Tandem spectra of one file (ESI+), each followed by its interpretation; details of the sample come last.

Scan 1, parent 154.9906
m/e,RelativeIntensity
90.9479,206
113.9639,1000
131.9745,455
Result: Reads as inorganic or metal-containing ion. (p = 0.80). Observed at 5.1 min.

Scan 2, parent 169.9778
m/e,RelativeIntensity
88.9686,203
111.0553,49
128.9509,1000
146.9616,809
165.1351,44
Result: Reads as inorganic or metal-containing ion. (p = 0.80). Observed at 5.1 min.

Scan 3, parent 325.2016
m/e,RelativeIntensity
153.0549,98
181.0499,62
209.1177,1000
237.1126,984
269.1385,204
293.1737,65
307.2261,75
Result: C18H29O5+; most likely C18H28O5 as [M+H]+. No structure assigned. (p = 0.83). Observed at 5.1 min.
Assigned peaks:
  153.0549 C8H9O3+
  181.0499 C9H9O4+
  209.1177 C12H17O3+
  237.1126 C13H17O4+ (loss of C5H12O)
  269.1385 C14H21O5+ (loss of C4H8)

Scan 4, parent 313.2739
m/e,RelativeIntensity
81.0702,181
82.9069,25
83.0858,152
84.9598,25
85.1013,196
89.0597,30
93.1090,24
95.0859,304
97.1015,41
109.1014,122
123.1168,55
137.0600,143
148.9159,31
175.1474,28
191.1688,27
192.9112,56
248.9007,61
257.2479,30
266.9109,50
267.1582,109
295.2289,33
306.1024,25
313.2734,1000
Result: Probably MG 16:0, C19H38O4, as [M+H-H2O]+. (p = 0.70). Observed at 5.1 min.
Assigned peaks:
  81.0702 C6H9+
  83.0858 C6H11+
  85.1013 C6H13+
  95.0859 C7H11+
  97.1015 C7H13+
  109.1014 C8H13+
  123.1168 C9H15+
  257.2479 C16H33O2+ (loss of C3H4O)
  313.2734 precursor

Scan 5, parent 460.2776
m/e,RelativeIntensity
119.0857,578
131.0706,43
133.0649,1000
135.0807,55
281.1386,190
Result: By mass alone: 135.0807 C9H11O+, 119.0857 C9H11+. Formula: undetermined. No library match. Observed at 5.1 min.

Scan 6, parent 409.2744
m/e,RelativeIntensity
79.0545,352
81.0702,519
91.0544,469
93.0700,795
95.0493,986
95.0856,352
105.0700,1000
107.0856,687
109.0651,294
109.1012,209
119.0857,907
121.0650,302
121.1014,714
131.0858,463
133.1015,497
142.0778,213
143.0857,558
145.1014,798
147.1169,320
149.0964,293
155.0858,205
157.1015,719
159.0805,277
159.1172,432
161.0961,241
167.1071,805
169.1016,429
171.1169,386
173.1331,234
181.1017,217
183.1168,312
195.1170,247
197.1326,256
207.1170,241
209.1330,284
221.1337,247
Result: C27H37O3+; most likely C27H36O3 as [M+H]+. No structure assigned. (p = 0.76). Observed at 5.1 min.
Assigned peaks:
  79.0545 C6H7+
  81.0702 C6H9+
  91.0544 C7H7+
  93.0700 C7H9+
  95.0493 C6H7O+
  95.0856 C7H11+
  105.0700 C8H9+
  107.0856 C8H11+
  109.0651 C7H9O+
  109.1012 C8H13+
  119.0857 C9H11+
  121.0650 C8H9O+
  121.1014 C9H13+
  131.0858 C10H11+
  133.1015 C10H13+
  142.0778 C11H10+•
  143.0857 C11H11+
  145.1014 C11H13+
  147.1169 C11H15+
  149.0964 C10H13O+
  155.0858 C12H11+
  157.1015 C12H13+
  159.0805 C11H11O+
  159.1172 C12H15+
  161.0961 C11H13O+
  167.1071 C10H15O2+
  169.1016 C13H13+
  171.1169 C13H15+
  173.1331 C13H17+
  181.1017 C14H13+
  183.1168 C14H15+
  195.1170 C15H15+
  197.1326 C15H17+
  207.1170 C16H15+
  209.1330 C16H17+
  221.1337 C17H17+
Structure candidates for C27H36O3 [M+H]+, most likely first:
  Apo-10'-violaxanthal, CC(C=CC=O)=CC=CC=C(C)C=CC=C(C)C=CC12OC1(C)CC(O)CC2(C)C (0.16)
  CC(C=CC=O)=CC=CC=C(C)C=CC=C(C)C1C=C2C(C)(C)CC(O)CC2(C)O1 (in silico) (0.07)
  something else (0.77)

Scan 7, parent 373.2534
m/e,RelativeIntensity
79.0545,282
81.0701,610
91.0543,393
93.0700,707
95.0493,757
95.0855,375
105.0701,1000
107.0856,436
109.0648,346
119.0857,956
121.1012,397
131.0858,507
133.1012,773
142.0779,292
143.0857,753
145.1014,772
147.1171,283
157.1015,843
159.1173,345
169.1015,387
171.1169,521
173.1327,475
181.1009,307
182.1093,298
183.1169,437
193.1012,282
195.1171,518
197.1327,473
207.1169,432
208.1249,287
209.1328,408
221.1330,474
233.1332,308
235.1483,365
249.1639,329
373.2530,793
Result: Best ion formula, uncertain: C27H33O+. Another ion of the same compound would help confirm this. (p = 0.80). Observed at 5.1 min.
Assigned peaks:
  79.0545 C6H7+
  81.0701 C6H9+
  91.0543 C7H7+
  93.0700 C7H9+
  95.0493 C6H7O+
  95.0855 C7H11+
  105.0701 C8H9+
  107.0856 C8H11+
  109.0648 C7H9O+
  119.0857 C9H11+
  121.1012 C9H13+
  131.0858 C10H11+
  133.1012 C10H13+
  142.0779 C11H10+•
  143.0857 C11H11+
  145.1014 C11H13+
  147.1171 C11H15+
  157.1015 C12H13+
  159.1173 C12H15+
  169.1015 C13H13+
  171.1169 C13H15+
  173.1327 C13H17+
  181.1009 C14H13+
  182.1093 C14H14+•
  183.1169 C14H15+
  193.1012 C15H13+
  195.1171 C15H15+
  197.1327 C15H17+
  207.1169 C16H15+
  208.1249 C16H16+•
  209.1328 C16H17+
  221.1330 C17H17+
  233.1332 C18H17+
  235.1483 C18H19+
  249.1639 C19H21+
  373.2530 precursor

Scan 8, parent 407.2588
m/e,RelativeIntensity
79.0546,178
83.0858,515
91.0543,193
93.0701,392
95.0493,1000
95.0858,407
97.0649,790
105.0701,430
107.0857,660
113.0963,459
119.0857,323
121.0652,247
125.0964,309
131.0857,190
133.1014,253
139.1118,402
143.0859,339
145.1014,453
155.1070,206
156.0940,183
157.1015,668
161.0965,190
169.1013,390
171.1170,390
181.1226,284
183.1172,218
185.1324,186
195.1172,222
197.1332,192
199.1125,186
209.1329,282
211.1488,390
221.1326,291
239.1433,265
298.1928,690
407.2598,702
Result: Best ion formula, uncertain: C27H35O3+. (p = 0.81). Observed at 5.2 min.
Assigned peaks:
  79.0546 C6H7+
  83.0858 C6H11+
  91.0543 C7H7+
  93.0701 C7H9+
  95.0493 C6H7O+
  95.0858 C7H11+
  97.0649 C6H9O+
  105.0701 C8H9+
  107.0857 C8H11+
  113.0963 C7H13O+
  119.0857 C9H11+
  121.0652 C8H9O+
  125.0964 C8H13O+
  131.0857 C10H11+
  133.1014 C10H13+
  139.1118 C9H15O+
  143.0859 C11H11+
  145.1014 C11H13+
  155.1070 C9H15O2+
  156.0940 C12H12+•
  157.1015 C12H13+
  161.0965 C11H13O+
  169.1013 C13H13+
  171.1170 C13H15+
  181.1226 C11H17O2+
  183.1172 C14H15+
  185.1324 C14H17+
  195.1172 C15H15+
  197.1332 C15H17+
  199.1125 C14H15O+
  209.1329 C16H17+
  211.1488 C16H19+
  221.1326 C17H17+
  239.1433 C17H19O+
  298.1928 C20H26O2+•
  407.2598 precursor

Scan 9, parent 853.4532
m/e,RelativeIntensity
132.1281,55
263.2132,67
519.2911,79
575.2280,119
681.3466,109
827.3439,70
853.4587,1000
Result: Ion formula C42H70NaO16+; adduct and structure open. Another ion of the same compound would help confirm this. Observed at 5.2 min.

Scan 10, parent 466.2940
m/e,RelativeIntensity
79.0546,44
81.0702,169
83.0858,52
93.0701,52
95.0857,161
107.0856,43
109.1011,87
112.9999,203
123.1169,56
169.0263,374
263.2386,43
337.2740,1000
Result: Tentatively CCCCCC=CCC=CCCCCCCCC(=O)OCC(O)COP(=O)(O)OC or a related isomer (C22H41O7P, [M+NH4]+). (p = 0.52). Observed at 5.2 min.
Assigned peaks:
  79.0546 C6H7+
  81.0702 C6H9+
  83.0858 C6H11+
  93.0701 C7H9+
  95.0857 C7H11+
  107.0856 C8H11+
  109.1011 C8H13+
  112.9999 CH6O4P+
  123.1169 C9H15+
  169.0263 C4H10O5P+
  263.2386 C18H31O+
  337.2740 C21H37O3+
Structure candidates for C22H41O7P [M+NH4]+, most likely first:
  CCCCCC=CCC=CCCCCCCCC(=O)OCC(O)COP(=O)(O)OC (0.52)
  CCCCCC=CCC=CCCCCCCCC(=O)OC(CO)COP(=O)(O)OC (in silico) (0.04)
  something else (0.44)

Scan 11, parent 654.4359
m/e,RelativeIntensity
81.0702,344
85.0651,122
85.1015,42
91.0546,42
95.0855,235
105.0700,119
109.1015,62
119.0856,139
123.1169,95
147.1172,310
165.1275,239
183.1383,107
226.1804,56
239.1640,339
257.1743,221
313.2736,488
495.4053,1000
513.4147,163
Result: Losses from the precursor: C2H8NO4P to 513.4147. Ranked ion formulas (unconfirmed): C32H65NO10P+ 0.53; C39H60NO7+ 0.11. Under C32H65NO10P+: main product ions: 513.4147 C30H57O6+, 495.4053 C30H55O5+, 313.2736 C19H37O3+, 257.1743 C14H25O4+, 239.1640 C14H23O3+, 226.1804 C13H24NO2+, 183.1383 C11H19O2+, 165.1275 C11H17O+, 147.1172 C11H15+, 123.1169 C9H15+, 119.0856 C9H11+, 109.1015 C8H13+, 105.0700 C8H9+, 95.0855 C7H11+, 91.0546 C7H7+, 85.1015 C6H13+, 85.0651 C5H9O+, 81.0702 C6H9+. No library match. Observed at 5.2 min.

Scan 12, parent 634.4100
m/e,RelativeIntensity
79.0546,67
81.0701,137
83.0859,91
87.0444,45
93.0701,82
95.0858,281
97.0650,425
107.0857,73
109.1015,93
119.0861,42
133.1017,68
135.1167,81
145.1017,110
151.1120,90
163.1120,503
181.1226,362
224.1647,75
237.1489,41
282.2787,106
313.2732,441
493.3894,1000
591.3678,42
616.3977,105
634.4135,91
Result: Best ion formula, uncertain: C32H61NO9P+. Observed at 5.3 min.
Assigned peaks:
  79.0546 C6H7+
  81.0701 C6H9+
  83.0859 C6H11+
  87.0444 C4H7O2+
  93.0701 C7H9+
  95.0858 C7H11+
  97.0650 C6H9O+
  107.0857 C8H11+
  109.1015 C8H13+
  119.0861 C9H11+
  133.1017 C10H13+
  135.1167 C10H15+
  145.1017 C11H13+
  151.1120 C10H15O+
  163.1120 C11H15O+
  181.1226 C11H17O2+
  224.1647 C13H22NO2+
  237.1489 C14H21O3+
  282.2787 C18H36NO+
  313.2732 C19H37O3+
  493.3894 C30H53O5+
  591.3678 C30H56O9P+ (loss of C2H5N)
  616.3977 C32H59NO8P+ (loss of H2O)
  634.4135 precursor

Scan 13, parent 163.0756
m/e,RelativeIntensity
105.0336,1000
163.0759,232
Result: C10H11O2+; most likely C10H10O2 as [M+H]+. No structure assigned. (p = 0.81). Observed at 5.3 min.
Assigned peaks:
  105.0336 C7H5O+ (loss of C3H6O)
  163.0759 precursor
Structure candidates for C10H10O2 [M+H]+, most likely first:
  Allyl benzoate, C=CCOC(=O)c1ccccc1 (0.17)
  Benzoylacetone, CC(=O)CC(=O)c1ccccc1 (0.08)
  something else (0.75)

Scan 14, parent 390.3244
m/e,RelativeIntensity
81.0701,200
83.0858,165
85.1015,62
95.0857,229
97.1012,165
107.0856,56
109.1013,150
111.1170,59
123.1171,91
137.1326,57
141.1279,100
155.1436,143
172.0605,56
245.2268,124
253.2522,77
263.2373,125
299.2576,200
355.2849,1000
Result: Probably MG 18:1;O, C21H40O5, as [M+NH4]+. (p = 0.74). Observed at 5.3 min.
Assigned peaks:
  81.0701 C6H9+
  83.0858 C6H11+
  85.1015 C6H13+
  95.0857 C7H11+
  97.1012 C7H13+
  107.0856 C8H11+
  109.1013 C8H13+
  111.1170 C8H15+
  123.1171 C9H15+
  137.1326 C10H17+
  141.1279 C9H17O+
  155.1436 C10H19O+
  245.2268 C18H29+
  253.2522 C17H33O+
  263.2373 C18H31O+
  299.2576 C18H35O3+ (loss of C3H9NO2)
  355.2849 C21H39O4+ (loss of H2O + NH3)

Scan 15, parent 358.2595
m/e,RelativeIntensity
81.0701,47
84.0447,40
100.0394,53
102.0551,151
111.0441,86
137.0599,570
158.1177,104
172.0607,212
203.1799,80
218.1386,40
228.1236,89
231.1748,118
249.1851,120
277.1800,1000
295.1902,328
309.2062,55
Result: Best ion formula, uncertain: C19H36NO5+. (p = 0.62). Observed at 5.3 min.
Assigned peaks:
  81.0701 C6H9+
  111.0441 C6H7O2+
  137.0599 C8H9O2+
  158.1177 C8H16NO2+
  172.0607 C7H10NO4+
  218.1386 C10H20NO4+
  228.1236 C11H18NO4+
  231.1748 C16H23O+
  249.1851 C16H25O2+
  277.1800 C17H25O3+ (loss of C2H11NO2)
  295.1902 C17H27O4+ (loss of C2H9NO)
  309.2062 C18H29O4+ (loss of CH7NO)

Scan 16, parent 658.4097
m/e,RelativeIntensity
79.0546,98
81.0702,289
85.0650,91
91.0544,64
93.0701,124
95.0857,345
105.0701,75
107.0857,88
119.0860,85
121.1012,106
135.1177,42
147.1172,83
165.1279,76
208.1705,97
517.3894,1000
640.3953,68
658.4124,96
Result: Best ion formula, uncertain: C34H61NO9P+. (p = 0.59). Observed at 5.3 min.
Assigned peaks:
  79.0546 C6H7+
  81.0702 C6H9+
  85.0650 C5H9O+
  91.0544 C7H7+
  93.0701 C7H9+
  95.0857 C7H11+
  105.0701 C8H9+
  107.0857 C8H11+
  119.0860 C9H11+
  121.1012 C9H13+
  135.1177 C10H15+
  147.1172 C11H15+
  165.1279 C11H17O+
  208.1705 C13H22NO+
  517.3894 C32H53O5+
  640.3953 C34H59NO8P+ (loss of H2O)
  658.4124 precursor

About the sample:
Sample origin: Cucumis melo
Mass spectrometer: Q Exactive
Material: leaf 1
Treatment: Pseudomonas 1606 and 3610 together
Study: bacterized plants
Keywords: Bacterized plants
